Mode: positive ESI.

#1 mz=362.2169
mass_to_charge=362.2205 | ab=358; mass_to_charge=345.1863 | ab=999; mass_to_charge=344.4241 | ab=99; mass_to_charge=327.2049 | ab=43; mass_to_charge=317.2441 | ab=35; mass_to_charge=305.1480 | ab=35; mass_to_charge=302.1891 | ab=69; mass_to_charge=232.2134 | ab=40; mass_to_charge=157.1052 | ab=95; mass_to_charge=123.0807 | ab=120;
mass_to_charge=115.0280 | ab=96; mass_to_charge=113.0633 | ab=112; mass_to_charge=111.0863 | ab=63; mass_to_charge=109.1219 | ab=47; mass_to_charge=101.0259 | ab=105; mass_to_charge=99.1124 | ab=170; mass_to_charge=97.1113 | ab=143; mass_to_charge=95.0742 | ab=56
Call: Ion formula C17H32NO7+; adduct and structure open. A better scan would help confirm this. It comes off at 155 s.

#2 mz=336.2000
mass_to_charge=318.2469 | ab=340; mass_to_charge=318.2066 | ab=999; mass_to_charge=295.8156 | ab=205; mass_to_charge=281.1805 | ab=199; mass_to_charge=222.1480 | ab=453 | ann=C13H20NO2+; mass_to_charge=204.1380 | ab=348 | ann=C13H18NO+; mass_to_charge=169.0853 | ab=213 | ann=C9H13O3+; mass_to_charge=164.1067 | ab=586 | ann=C10H14NO+; mass_to_charge=162.1258 | ab=305; mass_to_charge=138.0912 | ab=393 | ann=C8H12NO+;
mass_to_charge=137.0959 | ab=331 | ann=C9H13O+; mass_to_charge=131.0702 | ab=273 | ann=C6H11O3+; mass_to_charge=124.0831 | ab=295; mass_to_charge=123.0804 | ab=508 | ann=C8H11O+; mass_to_charge=115.0750 | ab=358 | ann=C6H11O2+; mass_to_charge=111.0809 | ab=338 | ann=C7H11O+; mass_to_charge=97.0645 | ab=528 | ann=C6H9O+; mass_to_charge=95.0850 | ab=268 | ann=C7H11+
Call: Tentative composition C15H30NO7+. Another ion of the same compound would help confirm this. It comes off at 149 s.

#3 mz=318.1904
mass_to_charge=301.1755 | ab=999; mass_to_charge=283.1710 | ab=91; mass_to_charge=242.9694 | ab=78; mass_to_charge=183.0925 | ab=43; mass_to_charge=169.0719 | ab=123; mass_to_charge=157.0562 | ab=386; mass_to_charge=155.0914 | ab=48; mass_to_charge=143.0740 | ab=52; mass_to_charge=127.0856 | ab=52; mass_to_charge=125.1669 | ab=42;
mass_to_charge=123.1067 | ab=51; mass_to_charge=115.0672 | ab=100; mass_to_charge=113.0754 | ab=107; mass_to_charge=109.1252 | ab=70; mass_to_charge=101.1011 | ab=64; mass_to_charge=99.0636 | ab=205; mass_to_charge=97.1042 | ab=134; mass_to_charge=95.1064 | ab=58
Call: Ion formula C15H28NO6+; adduct and structure open. A better scan would help confirm this. Much of the strong signal is not assigned to this ion. It comes off at 146 s.

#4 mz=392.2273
mass_to_charge=187.0956 | ab=173 | ann=C9H15O4+; mass_to_charge=169.0852 | ab=191 | ann=C9H13O3+; mass_to_charge=164.1076 | ab=201 | ann=C10H14NO+; mass_to_charge=157.0848 | ab=203 | ann=C8H13O3+; mass_to_charge=149.0230 | ab=224 | ann=C8H5O3+; mass_to_charge=141.0906 | ab=246 | ann=C8H13O2+; mass_to_charge=137.0958 | ab=171 | ann=C9H13O+; mass_to_charge=131.0702 | ab=315 | ann=C6H11O3+; mass_to_charge=127.0754 | ab=198 | ann=C7H11O2+; mass_to_charge=123.0799 | ab=539 | ann=C8H11O+;
mass_to_charge=121.1003 | ab=202 | ann=C9H13+; mass_to_charge=115.0751 | ab=627 | ann=C6H11O2+; mass_to_charge=113.0595 | ab=905 | ann=C6H9O2+; mass_to_charge=111.0804 | ab=246 | ann=C7H11O+; mass_to_charge=101.0597 | ab=463 | ann=C5H9O2+; mass_to_charge=99.0437 | ab=999 | ann=C5H7O2+; mass_to_charge=97.0645 | ab=998 | ann=C6H9O+; mass_to_charge=95.0849 | ab=251 | ann=C7H11+
Call: Tentative composition C18H34NO8+. It comes off at 148 s.

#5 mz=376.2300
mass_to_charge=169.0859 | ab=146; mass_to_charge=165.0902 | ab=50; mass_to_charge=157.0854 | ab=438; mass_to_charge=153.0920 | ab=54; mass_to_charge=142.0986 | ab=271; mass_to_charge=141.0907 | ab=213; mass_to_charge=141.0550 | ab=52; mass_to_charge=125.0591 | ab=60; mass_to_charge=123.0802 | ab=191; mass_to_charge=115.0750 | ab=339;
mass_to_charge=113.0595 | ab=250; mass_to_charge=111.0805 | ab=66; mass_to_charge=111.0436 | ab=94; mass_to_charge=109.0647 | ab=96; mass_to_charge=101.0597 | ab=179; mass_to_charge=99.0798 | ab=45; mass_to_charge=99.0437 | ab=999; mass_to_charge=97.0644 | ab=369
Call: Fragments with one fitting formula: 169.0859 C9H13O3+, 157.0854 C8H13O3+, 141.0907 C8H13O2+, 125.0591 C7H9O2+, 123.0802 C8H11O+, 115.0750 C6H11O2+, 113.0595 C6H9O2+, 111.0805 C7H11O+, 111.0436 C6H7O2+, 109.0647 C7H9O+, 101.0597 C5H9O2+, 99.0437 C5H7O2+, 97.0644 C6H9O+. No confident formula. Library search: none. It comes off at 132 s.

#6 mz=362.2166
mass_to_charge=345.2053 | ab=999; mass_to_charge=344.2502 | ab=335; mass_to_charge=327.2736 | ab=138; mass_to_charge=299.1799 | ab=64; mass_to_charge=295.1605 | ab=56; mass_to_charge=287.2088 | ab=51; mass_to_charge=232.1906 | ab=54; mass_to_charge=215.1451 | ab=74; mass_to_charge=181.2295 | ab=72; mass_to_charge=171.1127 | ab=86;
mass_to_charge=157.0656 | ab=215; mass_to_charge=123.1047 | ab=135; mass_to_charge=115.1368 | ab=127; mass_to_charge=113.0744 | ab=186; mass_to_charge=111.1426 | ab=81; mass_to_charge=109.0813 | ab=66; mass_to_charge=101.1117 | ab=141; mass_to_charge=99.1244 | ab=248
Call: Ion formula C17H32NO7+; adduct and structure open. A better scan would help confirm this. Much of the strong signal is not assigned to this ion. It comes off at 145 s.

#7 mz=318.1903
mass_to_charge=169.0853 | ab=62 | ann=C9H13O3+; mass_to_charge=165.0918 | ab=40; mass_to_charge=157.0857 | ab=388 | ann=C8H13O3+; mass_to_charge=145.0498 | ab=46 | ann=C6H9O4+; mass_to_charge=141.0906 | ab=61 | ann=C8H13O2+; mass_to_charge=137.0960 | ab=47 | ann=C9H13O+; mass_to_charge=127.0751 | ab=50 | ann=C7H11O2+; mass_to_charge=125.0592 | ab=35; mass_to_charge=123.0803 | ab=103 | ann=C8H11O+; mass_to_charge=115.0751 | ab=319 | ann=C6H11O2+;
mass_to_charge=113.0595 | ab=101 | ann=C6H9O2+; mass_to_charge=111.0801 | ab=55 | ann=C7H11O+; mass_to_charge=111.0437 | ab=54 | ann=C6H7O2+; mass_to_charge=109.0649 | ab=46 | ann=C7H9O+; mass_to_charge=101.0594 | ab=176 | ann=C5H9O2+; mass_to_charge=99.0437 | ab=999 | ann=C5H7O2+; mass_to_charge=97.0644 | ab=463 | ann=C6H9O+; mass_to_charge=95.0849 | ab=61 | ann=C7H11+
Call: C15H28NO6+; most likely C15H24O6 as [M+NH4]+. No structure assigned. It comes off at 135 s.
Chance of each structure for C15H24O6 [M+NH4]+: CC=COC1C(C2COC(C)(C)O2)OC2OC(C)(C)OC21 (11%); none of these (89%)

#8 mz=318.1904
mass_to_charge=301.1642 | ab=999 | ann=C15H25O6+; mass_to_charge=300.3506 | ab=106; mass_to_charge=283.1211 | ab=84; mass_to_charge=243.2078 | ab=74; mass_to_charge=169.0551 | ab=92; mass_to_charge=165.1472 | ab=44; mass_to_charge=157.0825 | ab=359; mass_to_charge=127.1050 | ab=36; mass_to_charge=125.1262 | ab=55; mass_to_charge=123.1463 | ab=58;
mass_to_charge=115.1518 | ab=59; mass_to_charge=113.0863 | ab=84; mass_to_charge=111.1391 | ab=55; mass_to_charge=109.1192 | ab=59; mass_to_charge=101.0851 | ab=48; mass_to_charge=99.0921 | ab=181; mass_to_charge=97.0605 | ab=131; mass_to_charge=95.0977 | ab=51
Call: C15H28NO6+; most likely C15H24O6 as [M+NH4]+. No structure assigned. A better scan would help confirm this. It comes off at 157 s.

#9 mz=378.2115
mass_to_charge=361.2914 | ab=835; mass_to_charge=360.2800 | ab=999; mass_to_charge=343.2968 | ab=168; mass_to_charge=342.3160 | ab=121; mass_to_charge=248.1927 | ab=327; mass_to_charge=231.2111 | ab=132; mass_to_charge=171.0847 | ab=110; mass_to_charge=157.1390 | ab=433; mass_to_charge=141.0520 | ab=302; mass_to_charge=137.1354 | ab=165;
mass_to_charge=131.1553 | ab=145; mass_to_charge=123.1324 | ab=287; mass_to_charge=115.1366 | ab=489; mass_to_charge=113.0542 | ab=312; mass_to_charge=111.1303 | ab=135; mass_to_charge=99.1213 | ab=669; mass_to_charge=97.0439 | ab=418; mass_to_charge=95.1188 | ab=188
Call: Tentative composition C17H32NO8+. Another ion of the same compound would help confirm this. Much of the strong signal is not assigned to this ion. It comes off at 145 s.

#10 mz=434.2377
mass_to_charge=169.0863 | ab=234 | ann=C9H13O3+; mass_to_charge=157.0866 | ab=229 | ann=C8H13O3+; mass_to_charge=153.0909 | ab=154 | ann=C9H13O2+; mass_to_charge=141.0907 | ab=280 | ann=C8H13O2+; mass_to_charge=139.0745 | ab=158 | ann=C8H11O2+; mass_to_charge=131.0700 | ab=253 | ann=C6H11O3+; mass_to_charge=127.0749 | ab=270 | ann=C7H11O2+; mass_to_charge=123.0802 | ab=450 | ann=C8H11O+; mass_to_charge=115.0751 | ab=452 | ann=C6H11O2+; mass_to_charge=113.0595 | ab=665 | ann=C6H9O2+;
mass_to_charge=111.0801 | ab=301 | ann=C7H11O+; mass_to_charge=109.1008 | ab=164 | ann=C8H13+; mass_to_charge=109.0642 | ab=272 | ann=C7H9O+; mass_to_charge=101.0593 | ab=322 | ann=C5H9O2+; mass_to_charge=99.0795 | ab=158 | ann=C6H11O+; mass_to_charge=99.0436 | ab=999 | ann=C5H7O2+; mass_to_charge=97.0645 | ab=988 | ann=C6H9O+; mass_to_charge=95.0852 | ab=202 | ann=C7H11+
Call: Tentative composition C20H36NO9+. It comes off at 143 s.

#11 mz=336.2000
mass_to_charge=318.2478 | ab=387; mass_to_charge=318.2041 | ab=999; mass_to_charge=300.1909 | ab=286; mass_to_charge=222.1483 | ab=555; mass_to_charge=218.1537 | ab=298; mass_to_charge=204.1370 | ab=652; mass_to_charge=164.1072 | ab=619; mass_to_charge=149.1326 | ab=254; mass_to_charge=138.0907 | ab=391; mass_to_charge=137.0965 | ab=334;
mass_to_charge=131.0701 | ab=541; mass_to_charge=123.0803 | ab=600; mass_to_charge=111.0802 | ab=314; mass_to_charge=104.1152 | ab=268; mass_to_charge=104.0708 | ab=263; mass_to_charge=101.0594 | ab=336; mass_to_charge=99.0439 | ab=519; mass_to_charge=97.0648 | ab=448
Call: Fragments with one fitting formula: 164.1072 C10H14NO+, 149.1326 C11H17+, 138.0907 C8H12NO+, 131.0701 C6H11O3+, 123.0803 C8H11O+, 111.0802 C7H11O+, 104.0708 C4H10NO2+, 101.0594 C5H9O2+, 99.0439 C5H7O2+, 97.0648 C6H9O+. No confident formula. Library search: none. It comes off at 127 s.

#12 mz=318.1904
mass_to_charge=318.1896 | ab=69 | ann=C15H28NO6+ precursor; mass_to_charge=203.0907 | ab=38; mass_to_charge=169.0857 | ab=56 | ann=C9H13O3+; mass_to_charge=165.0906 | ab=37; mass_to_charge=157.0857 | ab=404 | ann=C8H13O3+; mass_to_charge=145.0496 | ab=42 | ann=C6H9O4+; mass_to_charge=141.0908 | ab=70 | ann=C8H13O2+; mass_to_charge=137.0959 | ab=38; mass_to_charge=125.0595 | ab=40; mass_to_charge=123.0803 | ab=100 | ann=C8H11O+;
mass_to_charge=115.0751 | ab=297 | ann=C6H11O2+; mass_to_charge=113.0593 | ab=127 | ann=C6H9O2+; mass_to_charge=111.0801 | ab=50 | ann=C7H11O+; mass_to_charge=109.0647 | ab=48 | ann=C7H9O+; mass_to_charge=101.0594 | ab=137 | ann=C5H9O2+; mass_to_charge=99.0437 | ab=999 | ann=C5H7O2+; mass_to_charge=97.0644 | ab=443 | ann=C6H9O+; mass_to_charge=95.0854 | ab=60 | ann=C7H11+
Call: C15H28NO6+; most likely C15H24O6 as [M+NH4]+. No structure assigned. It comes off at 146 s.
Chance of each structure for C15H24O6 [M+NH4]+: CC=COC1C(C2COC(C)(C)O2)OC2OC(C)(C)OC21 (11%); none of these (89%)

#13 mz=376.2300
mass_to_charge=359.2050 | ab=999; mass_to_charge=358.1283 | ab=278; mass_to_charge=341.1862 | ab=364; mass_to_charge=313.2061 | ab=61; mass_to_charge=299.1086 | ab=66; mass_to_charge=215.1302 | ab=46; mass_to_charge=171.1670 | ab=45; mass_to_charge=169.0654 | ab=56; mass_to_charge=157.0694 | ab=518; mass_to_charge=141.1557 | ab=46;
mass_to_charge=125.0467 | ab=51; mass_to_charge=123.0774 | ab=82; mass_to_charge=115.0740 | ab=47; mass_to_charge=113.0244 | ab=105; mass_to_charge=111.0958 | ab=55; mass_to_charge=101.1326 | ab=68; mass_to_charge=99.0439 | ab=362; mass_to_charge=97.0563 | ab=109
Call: Fragments with one fitting formula: 101.1326 C7H17+, 99.0439 C5H7O2+. No confident formula. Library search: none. It comes off at 143 s.

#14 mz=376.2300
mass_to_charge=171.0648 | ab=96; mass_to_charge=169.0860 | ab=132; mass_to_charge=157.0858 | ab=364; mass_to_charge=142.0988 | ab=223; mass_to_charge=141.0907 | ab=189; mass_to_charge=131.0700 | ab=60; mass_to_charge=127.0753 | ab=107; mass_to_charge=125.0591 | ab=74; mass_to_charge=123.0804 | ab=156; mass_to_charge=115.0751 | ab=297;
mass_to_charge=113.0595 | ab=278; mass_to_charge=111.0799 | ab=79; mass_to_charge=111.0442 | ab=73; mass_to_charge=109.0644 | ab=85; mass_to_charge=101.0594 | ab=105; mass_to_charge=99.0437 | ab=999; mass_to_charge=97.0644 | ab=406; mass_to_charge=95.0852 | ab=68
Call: Formula candidates: C16H35NNaO7+ (score 0.70, explains 97%). If right, neutral C16H35NO7, [M+Na]+. If C16H35NNaO7+: peaks explained: 171.0648 C8H11O4+, 169.0860 C9H13O3+, 157.0858 C8H13O3+, 141.0907 C8H13O2+, 131.0700 C6H11O3+, 127.0753 C7H11O2+, 125.0591 C7H9O2+, 123.0804 C8H11O+, 115.0751 C6H11O2+, 113.0595 C6H9O2+, 111.0799 C7H11O+, 111.0442 C6H7O2+, 109.0644 C7H9O+, 101.0594 C5H9O2+, 99.0437 C5H7O2+, 97.0644 C6H9O+, 95.0852 C7H11+. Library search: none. It comes off at 142 s.

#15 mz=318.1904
mass_to_charge=318.1896 | ab=62 | ann=C15H28NO6+ precursor; mass_to_charge=169.0859 | ab=40; mass_to_charge=157.0857 | ab=380 | ann=C8H13O3+; mass_to_charge=145.0491 | ab=45 | ann=C6H9O4+; mass_to_charge=143.0705 | ab=42 | ann=C7H11O3+; mass_to_charge=141.0909 | ab=94 | ann=C8H13O2+; mass_to_charge=137.0958 | ab=40; mass_to_charge=125.0594 | ab=80 | ann=C7H9O2+; mass_to_charge=123.0802 | ab=119 | ann=C8H11O+; mass_to_charge=121.1017 | ab=46 | ann=C9H13+;
mass_to_charge=115.0752 | ab=344 | ann=C6H11O2+; mass_to_charge=113.0596 | ab=120 | ann=C6H9O2+; mass_to_charge=111.0805 | ab=54 | ann=C7H11O+; mass_to_charge=111.0437 | ab=55 | ann=C6H7O2+; mass_to_charge=101.0594 | ab=155 | ann=C5H9O2+; mass_to_charge=99.0437 | ab=999 | ann=C5H7O2+; mass_to_charge=97.0644 | ab=482 | ann=C6H9O+; mass_to_charge=95.0853 | ab=59 | ann=C7H11+
Call: C15H28NO6+; most likely C15H24O6 as [M+NH4]+. No structure assigned. It comes off at 156 s.
Chance of each structure for C15H24O6 [M+NH4]+: CC=COC1C(C2COC(C)(C)O2)OC2OC(C)(C)OC21 (11%); none of these (89%)

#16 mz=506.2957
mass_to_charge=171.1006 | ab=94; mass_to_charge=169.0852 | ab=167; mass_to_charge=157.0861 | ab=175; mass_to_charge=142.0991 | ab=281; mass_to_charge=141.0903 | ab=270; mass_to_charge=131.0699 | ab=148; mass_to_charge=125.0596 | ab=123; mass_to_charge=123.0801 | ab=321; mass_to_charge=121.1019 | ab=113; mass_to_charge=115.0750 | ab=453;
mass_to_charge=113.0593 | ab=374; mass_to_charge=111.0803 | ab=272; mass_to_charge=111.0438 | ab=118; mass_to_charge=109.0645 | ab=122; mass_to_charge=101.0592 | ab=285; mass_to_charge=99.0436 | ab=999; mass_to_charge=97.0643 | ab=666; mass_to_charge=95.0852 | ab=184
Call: Formula candidates: C24H44NO10+ (score 0.65, explains 77%). If right, neutral C24H40O10, [M+NH4]+. If C24H44NO10+: main product ions: 171.1006 C9H15O3+, 169.0852 C9H13O3+, 157.0861 C8H13O3+, 141.0903 C8H13O2+, 131.0699 C6H11O3+, 125.0596 C7H9O2+, 123.0801 C8H11O+, 121.1019 C9H13+, 115.0750 C6H11O2+, 113.0593 C6H9O2+, 111.0803 C7H11O+, 111.0438 C6H7O2+, 109.0645 C7H9O+, 101.0592 C5H9O2+, 99.0436 C5H7O2+, 97.0643 C6H9O+, 95.0852 C7H11+. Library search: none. It comes off at 152 s.

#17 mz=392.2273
mass_to_charge=374.2420 | ab=155; mass_to_charge=169.0860 | ab=179 | ann=C9H13O3+; mass_to_charge=157.0857 | ab=215 | ann=C8H13O3+; mass_to_charge=149.0231 | ab=133 | ann=C8H5O3+; mass_to_charge=141.0904 | ab=207 | ann=C8H13O2+; mass_to_charge=138.0952 | ab=134; mass_to_charge=137.0961 | ab=166 | ann=C9H13O+; mass_to_charge=131.0698 | ab=291 | ann=C6H11O3+; mass_to_charge=127.0747 | ab=209 | ann=C7H11O2+; mass_to_charge=125.0592 | ab=131 | ann=C7H9O2+;
mass_to_charge=123.0801 | ab=451 | ann=C8H11O+; mass_to_charge=115.0754 | ab=400 | ann=C6H11O2+; mass_to_charge=113.0594 | ab=693 | ann=C6H9O2+; mass_to_charge=111.0802 | ab=262 | ann=C7H11O+; mass_to_charge=111.0436 | ab=140 | ann=C6H7O2+; mass_to_charge=101.0596 | ab=495 | ann=C5H9O2+; mass_to_charge=99.0436 | ab=999 | ann=C5H7O2+; mass_to_charge=97.0643 | ab=612 | ann=C6H9O+
Call: Tentative composition C18H34NO8+. It comes off at 136 s.

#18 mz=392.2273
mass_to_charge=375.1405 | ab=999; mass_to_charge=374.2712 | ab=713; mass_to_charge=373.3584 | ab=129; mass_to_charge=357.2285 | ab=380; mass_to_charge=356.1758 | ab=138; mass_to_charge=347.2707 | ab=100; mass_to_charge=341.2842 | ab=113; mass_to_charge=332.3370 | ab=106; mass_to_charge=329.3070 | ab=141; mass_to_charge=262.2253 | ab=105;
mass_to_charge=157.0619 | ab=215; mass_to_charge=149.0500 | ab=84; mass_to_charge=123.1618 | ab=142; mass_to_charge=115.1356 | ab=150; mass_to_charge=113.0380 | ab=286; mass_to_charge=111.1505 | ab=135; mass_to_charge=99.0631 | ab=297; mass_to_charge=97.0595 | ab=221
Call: Tentative composition C18H34NO8+. A better scan would help confirm this. Much of the strong signal is not assigned to this ion. It comes off at 138 s.

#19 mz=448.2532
mass_to_charge=187.0962 | ab=123 | ann=C9H15O4+; mass_to_charge=169.0856 | ab=739 | ann=C9H13O3+; mass_to_charge=157.0855 | ab=142 | ann=C8H13O3+; mass_to_charge=141.0906 | ab=217 | ann=C8H13O2+; mass_to_charge=131.0701 | ab=371 | ann=C6H11O3+; mass_to_charge=127.0750 | ab=214 | ann=C7H11O2+; mass_to_charge=125.0595 | ab=172 | ann=C7H9O2+; mass_to_charge=123.0805 | ab=350 | ann=C8H11O+; mass_to_charge=121.1008 | ab=147 | ann=C9H13+; mass_to_charge=115.0751 | ab=837 | ann=C6H11O2+;
mass_to_charge=113.0595 | ab=539 | ann=C6H9O2+; mass_to_charge=111.0802 | ab=293 | ann=C7H11O+; mass_to_charge=111.0437 | ab=220 | ann=C6H7O2+; mass_to_charge=109.0644 | ab=371 | ann=C7H9O+; mass_to_charge=101.0593 | ab=409 | ann=C5H9O2+; mass_to_charge=99.0437 | ab=818 | ann=C5H7O2+; mass_to_charge=97.0644 | ab=999 | ann=C6H9O+; mass_to_charge=95.0852 | ab=161 | ann=C7H11+
Call: Tentative composition C21H38NO9+. It comes off at 141 s.

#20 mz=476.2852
mass_to_charge=177.1120 | ab=135 | ann=C8H17O4+; mass_to_charge=169.0855 | ab=130 | ann=C9H13O3+; mass_to_charge=157.0855 | ab=239 | ann=C8H13O3+; mass_to_charge=139.0748 | ab=130 | ann=C8H11O2+; mass_to_charge=133.0857 | ab=419 | ann=C6H13O3+; mass_to_charge=131.0699 | ab=372 | ann=C6H11O3+; mass_to_charge=123.0804 | ab=418 | ann=C8H11O+; mass_to_charge=121.1010 | ab=158 | ann=C9H13+; mass_to_charge=115.0751 | ab=349 | ann=C6H11O2+; mass_to_charge=113.0595 | ab=760 | ann=C6H9O2+;
mass_to_charge=111.0802 | ab=314 | ann=C7H11O+; mass_to_charge=109.1011 | ab=138 | ann=C8H13+; mass_to_charge=109.0646 | ab=124 | ann=C7H9O+; mass_to_charge=101.0594 | ab=362 | ann=C5H9O2+; mass_to_charge=99.0436 | ab=922 | ann=C5H7O2+; mass_to_charge=97.0644 | ab=999 | ann=C6H9O+; mass_to_charge=95.0849 | ab=178 | ann=C7H11+; mass_to_charge=95.0488 | ab=116 | ann=C6H7O+
Call: Tentative composition C23H42NO9+. It comes off at 149 s.

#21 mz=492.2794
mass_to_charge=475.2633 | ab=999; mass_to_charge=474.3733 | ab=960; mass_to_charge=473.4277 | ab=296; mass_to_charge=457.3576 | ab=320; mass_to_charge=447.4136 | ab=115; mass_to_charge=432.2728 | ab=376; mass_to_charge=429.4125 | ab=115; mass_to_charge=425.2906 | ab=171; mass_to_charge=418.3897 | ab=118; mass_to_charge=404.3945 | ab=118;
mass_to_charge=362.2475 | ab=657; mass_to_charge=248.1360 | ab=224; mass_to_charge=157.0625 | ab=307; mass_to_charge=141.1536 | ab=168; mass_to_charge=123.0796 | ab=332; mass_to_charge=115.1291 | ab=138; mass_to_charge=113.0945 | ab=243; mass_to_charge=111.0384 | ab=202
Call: Ion formula C23H42NO10+; adduct and structure open. A better scan would help confirm this. It comes off at 148 s.

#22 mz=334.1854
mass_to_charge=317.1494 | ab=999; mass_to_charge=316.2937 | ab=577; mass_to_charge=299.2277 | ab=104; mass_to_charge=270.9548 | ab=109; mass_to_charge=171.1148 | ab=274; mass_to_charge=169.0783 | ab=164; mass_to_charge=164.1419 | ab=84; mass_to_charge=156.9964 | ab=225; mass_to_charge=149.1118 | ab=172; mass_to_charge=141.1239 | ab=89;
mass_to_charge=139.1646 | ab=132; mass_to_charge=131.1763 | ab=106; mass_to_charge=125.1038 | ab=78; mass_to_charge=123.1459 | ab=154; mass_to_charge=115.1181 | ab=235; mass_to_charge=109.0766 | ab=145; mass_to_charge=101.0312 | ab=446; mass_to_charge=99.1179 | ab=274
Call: Ion formula C15H28NO7+; adduct and structure open. A better scan would help confirm this. Much of the strong signal is not assigned to this ion. It comes off at 146 s.

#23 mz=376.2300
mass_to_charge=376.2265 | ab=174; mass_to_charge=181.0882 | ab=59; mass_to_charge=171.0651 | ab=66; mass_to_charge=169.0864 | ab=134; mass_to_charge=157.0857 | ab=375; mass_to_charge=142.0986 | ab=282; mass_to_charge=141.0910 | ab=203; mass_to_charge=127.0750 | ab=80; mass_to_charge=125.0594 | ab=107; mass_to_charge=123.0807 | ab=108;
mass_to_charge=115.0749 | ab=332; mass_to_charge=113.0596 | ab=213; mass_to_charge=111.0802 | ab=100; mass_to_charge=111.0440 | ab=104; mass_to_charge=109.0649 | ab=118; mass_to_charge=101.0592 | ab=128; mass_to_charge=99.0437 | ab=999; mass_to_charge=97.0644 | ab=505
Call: Formula candidates: C16H35NNaO7+ (score 0.67, explains 95%). If right, neutral C16H35NO7, [M+Na]+. If C16H35NNaO7+: main product ions: 171.0651 C8H11O4+, 169.0864 C9H13O3+, 157.0857 C8H13O3+, 141.0910 C8H13O2+, 127.0750 C7H11O2+, 125.0594 C7H9O2+, 123.0807 C8H11O+, 115.0749 C6H11O2+, 113.0596 C6H9O2+, 111.0802 C7H11O+, 111.0440 C6H7O2+, 109.0649 C7H9O+, 101.0592 C5H9O2+, 99.0437 C5H7O2+, 97.0644 C6H9O+. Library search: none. It comes off at 151 s.

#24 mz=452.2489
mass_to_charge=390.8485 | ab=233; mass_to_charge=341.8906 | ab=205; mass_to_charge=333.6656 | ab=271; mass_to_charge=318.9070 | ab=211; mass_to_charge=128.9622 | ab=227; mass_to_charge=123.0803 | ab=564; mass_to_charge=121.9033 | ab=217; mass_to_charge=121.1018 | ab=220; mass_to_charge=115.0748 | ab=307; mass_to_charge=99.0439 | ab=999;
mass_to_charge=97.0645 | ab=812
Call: Fragments with one fitting formula: 123.0803 C8H11O+, 115.0748 C6H11O2+, 99.0439 C5H7O2+, 97.0645 C6H9O+. Formula candidates: C20H38NO10+ (score 0.39, explains 49%). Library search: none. It comes off at 153 s.

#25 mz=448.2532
mass_to_charge=318.1929 | ab=114; mass_to_charge=169.0858 | ab=893 | ann=C9H13O3+; mass_to_charge=157.0856 | ab=166 | ann=C8H13O3+; mass_to_charge=141.0908 | ab=187 | ann=C8H13O2+; mass_to_charge=137.0957 | ab=152 | ann=C9H13O+; mass_to_charge=131.0702 | ab=440 | ann=C6H11O3+; mass_to_charge=127.0746 | ab=189 | ann=C7H11O2+; mass_to_charge=125.0594 | ab=178 | ann=C7H9O2+; mass_to_charge=123.0801 | ab=378 | ann=C8H11O+; mass_to_charge=115.0751 | ab=933 | ann=C6H11O2+;
mass_to_charge=113.0592 | ab=581 | ann=C6H9O2+; mass_to_charge=111.0800 | ab=243 | ann=C7H11O+; mass_to_charge=111.0434 | ab=175 | ann=C6H7O2+; mass_to_charge=109.0646 | ab=394 | ann=C7H9O+; mass_to_charge=101.0594 | ab=419 | ann=C5H9O2+; mass_to_charge=99.0436 | ab=849 | ann=C5H7O2+; mass_to_charge=97.0643 | ab=999 | ann=C6H9O+; mass_to_charge=95.0852 | ab=164 | ann=C7H11+
Call: Tentative composition C21H38NO9+. It comes off at 151 s.

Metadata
Mass spectrometer: LTQ Velos ETD
Sample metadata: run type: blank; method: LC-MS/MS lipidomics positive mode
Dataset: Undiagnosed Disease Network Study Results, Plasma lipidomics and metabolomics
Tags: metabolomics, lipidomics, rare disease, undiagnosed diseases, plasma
